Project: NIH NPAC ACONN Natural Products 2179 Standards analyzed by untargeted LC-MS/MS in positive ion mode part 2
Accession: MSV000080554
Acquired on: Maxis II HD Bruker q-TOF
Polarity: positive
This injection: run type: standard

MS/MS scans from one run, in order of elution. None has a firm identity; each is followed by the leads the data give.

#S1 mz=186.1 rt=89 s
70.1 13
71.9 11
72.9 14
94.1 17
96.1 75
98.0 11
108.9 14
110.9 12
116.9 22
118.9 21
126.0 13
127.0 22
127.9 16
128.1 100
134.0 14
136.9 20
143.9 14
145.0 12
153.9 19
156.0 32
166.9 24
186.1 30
Tentative composition C10H20NO2+.

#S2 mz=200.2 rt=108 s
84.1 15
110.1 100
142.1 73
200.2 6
Likely formula C11H21NO2 ([M+H]+, ion C11H22NO2+). Estimated probability 0.84.

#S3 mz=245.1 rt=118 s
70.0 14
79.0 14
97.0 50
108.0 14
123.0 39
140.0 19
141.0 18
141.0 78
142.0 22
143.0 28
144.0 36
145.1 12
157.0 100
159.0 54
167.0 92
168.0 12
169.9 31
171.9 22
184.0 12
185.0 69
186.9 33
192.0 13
Tentative composition C11H17O6+. This ion alone may not settle the call.

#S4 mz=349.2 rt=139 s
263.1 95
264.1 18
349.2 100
Tentative composition C21H21N2O3+. This ion alone may not settle the call. Estimated probability 0.57.

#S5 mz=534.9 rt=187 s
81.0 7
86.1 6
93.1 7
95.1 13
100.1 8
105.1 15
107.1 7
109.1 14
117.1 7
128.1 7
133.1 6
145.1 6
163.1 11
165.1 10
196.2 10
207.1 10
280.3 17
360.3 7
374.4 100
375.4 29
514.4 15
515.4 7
Tentative composition C16H19Br3NaO4+.

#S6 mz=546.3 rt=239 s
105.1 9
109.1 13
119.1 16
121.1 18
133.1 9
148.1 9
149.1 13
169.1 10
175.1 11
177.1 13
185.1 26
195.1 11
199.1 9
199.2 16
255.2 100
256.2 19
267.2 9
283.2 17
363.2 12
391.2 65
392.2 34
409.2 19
Likely CC(=O)OC1CC(O)C(C)(C)C2CC(OC(C)=O)C3(C)C(CCC4(C)C(c5ccoc5)C(=O)C5OC543)C12C or a close isomer (C30H40O8, [M+NH4]+). Estimated probability 0.82.
Candidates for C30H40O8 [M+NH4]+, with the chance of each: CC(=O)OC1CC(O)C2(C)C(CC(OC(C)=O)C3(C)C2CCC2(C)C(c4ccoc4)C(=O)C4OC423)C1(C)C 8%; CC(=O)OC1CC(O)C(C)(C)C2CC(OC(C)=O)C3(C)C(CCC4(C)C(c5ccoc5)C(=O)C5OC543)C12C 8%; CC(=O)OC1CC(OC(C)=O)C2(C)C(CC(O)C3(C)C2CCC2(C)C(c4ccoc4)C(=O)C4OC423)C1(C)C 6%; none of these 78%

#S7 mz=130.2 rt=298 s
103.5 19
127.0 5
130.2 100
Tentative composition C8H20N+. A better scan would help confirm this.
